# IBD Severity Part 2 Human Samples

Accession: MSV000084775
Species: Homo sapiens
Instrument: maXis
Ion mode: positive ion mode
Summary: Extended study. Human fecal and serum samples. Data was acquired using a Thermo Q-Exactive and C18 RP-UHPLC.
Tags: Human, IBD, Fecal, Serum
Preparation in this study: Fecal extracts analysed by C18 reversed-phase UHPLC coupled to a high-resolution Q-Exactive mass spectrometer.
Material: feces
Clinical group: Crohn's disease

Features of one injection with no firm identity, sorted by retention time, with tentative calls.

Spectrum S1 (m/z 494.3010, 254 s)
168.1010 (4, C9H14NO2+), 180.0997 (13, C10H14NO2+), 299.2390 (4), 396.3257 (47, C27H42NO+ (H2O4S lost)), 397.3300 (17), 414.3350 (100, C27H44NO2+ (SO3 lost)), 415.3403 (32), 420.2372 (4), 432.2277 (4), 474.3565 (12)
Assignment: Ion C27H44NO5S+, likely [M+H]+ of C27H43NO5S; structure open.

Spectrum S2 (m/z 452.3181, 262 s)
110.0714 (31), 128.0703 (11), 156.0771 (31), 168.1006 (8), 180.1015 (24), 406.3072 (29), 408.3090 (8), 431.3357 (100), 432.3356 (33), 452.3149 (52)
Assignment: Ion formula probably C24H42N3O5+. This scan alone may not settle the call.

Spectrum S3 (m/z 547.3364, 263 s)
126.0919 (8, C7H12NO+), 271.1453 (9), 272.1528 (30), 297.1608 (31), 298.1679 (100), 299.1708 (23), 420.2250 (8), 422.2446 (51), 423.2479 (17), 545.3183 (11)
Assignment: Ion formula probably C32H43N4O4+. This scan alone may not settle the call.
